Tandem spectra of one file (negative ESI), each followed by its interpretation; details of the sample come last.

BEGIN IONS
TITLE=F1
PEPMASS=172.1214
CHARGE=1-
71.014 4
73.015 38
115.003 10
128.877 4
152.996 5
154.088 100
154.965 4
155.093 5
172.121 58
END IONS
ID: No annotation. RT 4.7 min. CE 30.

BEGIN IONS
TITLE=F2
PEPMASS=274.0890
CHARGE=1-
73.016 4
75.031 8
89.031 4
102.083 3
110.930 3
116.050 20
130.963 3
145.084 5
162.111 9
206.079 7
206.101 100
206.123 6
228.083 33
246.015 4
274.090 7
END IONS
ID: Precursor loses CH2O2 to 228.083. Ranked ion formulas (unconfirmed): C15H16NO2S- (score 0.27, explains 61%). RT 4.7 min. CE 30.

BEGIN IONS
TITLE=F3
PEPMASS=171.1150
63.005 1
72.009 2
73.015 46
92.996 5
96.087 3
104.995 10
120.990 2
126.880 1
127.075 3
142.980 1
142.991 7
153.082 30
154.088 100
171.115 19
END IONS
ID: Precursor loses NH3 to 154.088. RT 4.8 min. CE 30.

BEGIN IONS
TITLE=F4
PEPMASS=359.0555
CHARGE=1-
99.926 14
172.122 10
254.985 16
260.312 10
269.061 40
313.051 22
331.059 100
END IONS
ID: Precursor loses CO to 331.059, CH2O2 to 313.051. Ranked ion formulas (unconfirmed): C13H15N2O8S- (score 0.76, explains 71%); C15H17Cl2N2O4- (score 0.11, explains 80%). If C13H15N2O8S-: peaks explained: 331.059 C12H15N2O7S-, 313.051 C12H13N2O6S-, 269.061 C11H13N2O4S-. RT 4.8 min. CE 30.

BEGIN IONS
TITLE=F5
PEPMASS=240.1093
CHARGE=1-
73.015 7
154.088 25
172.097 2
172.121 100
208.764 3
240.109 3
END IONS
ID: Not annotated. RT 4.8 min. CE 30.

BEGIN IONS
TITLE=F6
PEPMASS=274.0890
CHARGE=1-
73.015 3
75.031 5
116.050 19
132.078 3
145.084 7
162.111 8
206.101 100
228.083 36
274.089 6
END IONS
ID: Precursor loses CH2O2 to 228.083. Ranked ion formulas (unconfirmed): C15H16NO2S- (score 0.24, explains 77%). RT 4.9 min. CE 30.

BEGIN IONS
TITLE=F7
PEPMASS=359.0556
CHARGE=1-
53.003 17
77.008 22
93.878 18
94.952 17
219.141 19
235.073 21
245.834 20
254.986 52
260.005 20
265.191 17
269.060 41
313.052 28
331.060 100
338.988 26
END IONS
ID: Precursor loses CO to 331.060. Ranked ion formulas (unconfirmed): C13H15N2O8S- (score 0.67, explains 64%). If C13H15N2O8S-: peaks explained: 331.060 C12H15N2O7S-, 313.052 C12H13N2O6S-, 269.060 C11H13N2O4S-, 77.008 C2H5OS-, 53.003 C3HO-. RT 4.9 min. CE 30.

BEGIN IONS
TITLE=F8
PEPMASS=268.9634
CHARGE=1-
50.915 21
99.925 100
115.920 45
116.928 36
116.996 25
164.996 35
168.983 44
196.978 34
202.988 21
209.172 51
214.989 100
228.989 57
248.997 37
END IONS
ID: Likely inorganic or metal-containing ion. This scan alone may not settle the call. Estimated probability 0.78. RT 5.0 min. CE 30.

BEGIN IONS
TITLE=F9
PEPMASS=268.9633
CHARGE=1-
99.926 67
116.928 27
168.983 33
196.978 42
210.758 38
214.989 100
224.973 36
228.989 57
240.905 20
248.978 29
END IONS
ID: Likely inorganic or metal-containing ion. This scan alone may not settle the call. Estimated probability 0.78. RT 5.0 min. CE 30.

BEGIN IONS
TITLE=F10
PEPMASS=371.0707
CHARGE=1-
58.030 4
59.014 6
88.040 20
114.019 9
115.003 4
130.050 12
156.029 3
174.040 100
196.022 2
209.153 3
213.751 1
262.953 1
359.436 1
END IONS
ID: Ranked ion formulas (unconfirmed): C18H15N2O5S- (score 0.35, explains 86%); C14H15N2O10- (score 0.20, explains 86%). RT 5.0 min. CE 30.

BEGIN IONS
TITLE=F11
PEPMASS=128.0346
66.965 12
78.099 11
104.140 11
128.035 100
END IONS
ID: Ion formula probably C5H6NO3-. RT 5.0 min. CE 30.

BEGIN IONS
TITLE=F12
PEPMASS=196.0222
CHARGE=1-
71.014 5 C3H3O2-
128.035 100 C5H6NO3-
154.012 3
160.842 2
178.013 3
196.022 3 precursor
END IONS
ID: Ion formula probably C6H7NNaO5-. This ion alone may not settle the call. Estimated probability 0.64. RT 5.1 min. CE 30.

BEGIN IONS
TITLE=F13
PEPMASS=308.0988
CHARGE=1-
128.034 100 C5H6NO3-
188.164 6
209.970 7
303.361 8
END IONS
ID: Ion formula probably C11H18NO9-. Estimated probability 0.65. RT 5.1 min. CE 30.
Candidates for C11H19NO9 [M-H]-, with the chance of each: NC(CCC(=O)OC1OC(CO)C(O)C(O)C1O)C(=O)O, p=0.36; other, p=0.64

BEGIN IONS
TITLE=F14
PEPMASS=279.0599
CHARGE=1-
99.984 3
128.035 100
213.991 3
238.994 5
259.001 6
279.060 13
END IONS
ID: Ranked ion formulas (unconfirmed): C10H13F2N2O3S- (score 0.13, explains 74%); C12H11N2O6- (score 0.08, explains 65%). RT 5.2 min. CE 30.

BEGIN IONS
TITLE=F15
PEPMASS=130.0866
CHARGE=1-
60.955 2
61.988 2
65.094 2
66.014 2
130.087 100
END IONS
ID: Ion formula probably C6H12NO2-. RT 5.2 min. CE 30.

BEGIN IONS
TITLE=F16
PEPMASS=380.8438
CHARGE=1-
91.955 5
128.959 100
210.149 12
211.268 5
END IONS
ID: Likely inorganic or metal-containing ion. Estimated probability 0.65. RT 5.3 min. CE 30.

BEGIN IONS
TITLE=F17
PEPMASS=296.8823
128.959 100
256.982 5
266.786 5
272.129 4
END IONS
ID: Likely inorganic or metal-containing ion. Estimated probability 0.65. RT 5.3 min. CE 30.

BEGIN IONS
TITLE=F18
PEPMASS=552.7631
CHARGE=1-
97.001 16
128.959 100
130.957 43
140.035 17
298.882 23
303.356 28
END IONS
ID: Likely inorganic or metal-containing ion. Estimated probability 0.80. RT 5.4 min. CE 30.

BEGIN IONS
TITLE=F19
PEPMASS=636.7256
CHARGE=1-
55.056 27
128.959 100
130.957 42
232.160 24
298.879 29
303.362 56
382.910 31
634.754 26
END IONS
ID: Likely inorganic or metal-containing ion. Estimated probability 0.65. RT 5.4 min. CE 30.

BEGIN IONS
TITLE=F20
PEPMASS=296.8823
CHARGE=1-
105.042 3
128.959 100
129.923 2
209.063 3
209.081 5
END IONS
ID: Likely inorganic or metal-containing ion. Estimated probability 0.65. RT 5.5 min. CE 30.

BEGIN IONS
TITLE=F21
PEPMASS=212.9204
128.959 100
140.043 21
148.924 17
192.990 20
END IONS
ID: Likely inorganic or metal-containing ion. Estimated probability 0.65. RT 5.5 min. CE 30.

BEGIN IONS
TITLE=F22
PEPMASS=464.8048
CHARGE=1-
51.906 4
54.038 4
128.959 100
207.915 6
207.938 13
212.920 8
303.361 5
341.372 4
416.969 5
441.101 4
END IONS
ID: Likely inorganic or metal-containing ion. Estimated probability 0.80. RT 5.5 min. CE 30.

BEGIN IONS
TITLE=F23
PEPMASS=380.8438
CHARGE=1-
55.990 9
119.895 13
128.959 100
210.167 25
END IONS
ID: Likely inorganic or metal-containing ion. Estimated probability 0.65. RT 5.5 min. CE 30.

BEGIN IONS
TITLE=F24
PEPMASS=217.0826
50.053 6
83.062 10 C4H7N2-
84.045 20 C4H6NO-
88.040 11 C3H6NO2-
101.072 88 C4H9N2O-
111.055 15 C5H7N2O-
116.893 7
127.051 25 C5H7N2O2-
128.034 47 C5H6NO3-
145.061 11 C5H9N2O3-
155.082 34 C7H11N2O2-
173.093 21 C7H13N2O3-
199.072 67 C8H11N2O4-
217.083 100 precursor
END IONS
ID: [M-H]- of C8H14N2O5; best candidate, uncertain: N-lactoylglutamine, CC(O)C(=O)NC(CCC(N)=O)C(=O)O. Estimated probability 0.68. RT 5.6 min. CE 30.
Candidates for C8H14N2O5 [M-H]-, with the chance of each: N-lactoylglutamine, CC(O)C(=O)NC(CCC(N)=O)C(=O)O, p=0.68; other, p=0.32

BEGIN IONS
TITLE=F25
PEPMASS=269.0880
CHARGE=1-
69.895 14
89.025 100 C3H5O3-
91.095 14
228.989 24
248.975 17
END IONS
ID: Ion formula probably C9H17O9-. Estimated probability 0.63. RT 5.6 min. CE 30.

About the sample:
Mass spectrometer: Thermo Q Exactive HF hybrid Orbitrap
Study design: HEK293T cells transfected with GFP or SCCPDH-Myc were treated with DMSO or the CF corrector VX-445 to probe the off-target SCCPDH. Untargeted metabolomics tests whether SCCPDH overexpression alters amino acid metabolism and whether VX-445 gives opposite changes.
Run type: pooled QC
This injection: chromatography: HILIC; XBridge BEH Amide (100 x 2.1mm,2.5um); material: HEK cells
Dataset: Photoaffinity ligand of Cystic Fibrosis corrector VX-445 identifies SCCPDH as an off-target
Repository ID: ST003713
